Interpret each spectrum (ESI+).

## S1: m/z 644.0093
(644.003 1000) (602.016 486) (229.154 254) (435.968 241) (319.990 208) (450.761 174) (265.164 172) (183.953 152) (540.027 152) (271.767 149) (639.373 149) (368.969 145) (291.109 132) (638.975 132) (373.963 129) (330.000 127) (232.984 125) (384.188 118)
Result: Formula: undetermined. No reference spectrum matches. tR 3.7 min.

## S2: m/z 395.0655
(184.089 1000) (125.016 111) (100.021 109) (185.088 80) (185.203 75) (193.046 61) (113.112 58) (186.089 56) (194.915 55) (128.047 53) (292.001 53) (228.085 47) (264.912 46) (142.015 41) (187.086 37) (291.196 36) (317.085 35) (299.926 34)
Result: Ranked ion formulas (unconfirmed): C15H15N4O7S+, score 0.12. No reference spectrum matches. tR 3.2 min.

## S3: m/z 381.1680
(222.075 1000)(C11H12NO4+) (204.067 217)(C11H10NO3+) (223.074 164) (179.055 159)(C6H11O6+) (270.963 132) (134.098 99)(C9H12N+) (233.054 87)(C11H9N2O4+) (318.118 86) (264.874 84) (204.000 83) (205.068 79) (178.047 71) (232.067 69) (162.975 68) (250.069 68) (180.056 64) (269.018 64) (271.043 53)
Result: C18H25N2O7+; most likely C18H24N2O7 as [M+H]+. No structure assigned. Class: Carboxylic acids and derivatives. tR 3.2 min.

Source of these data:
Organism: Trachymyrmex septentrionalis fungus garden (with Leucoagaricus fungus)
Instrument: maXis
Health: healthy
Method: UPLC C18 reversed phase, maXis Q-TOF, ESI positive
Material: fungus garden
Extract: dichloromethane-methanol 2:1
Setting: Georgia (colony collection site)
Latitude and longitude as deposited: 33.08 N, 81.77 W
Study: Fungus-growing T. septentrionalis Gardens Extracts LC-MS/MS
Tags: Trachymyrmex septentrionalis
MassIVE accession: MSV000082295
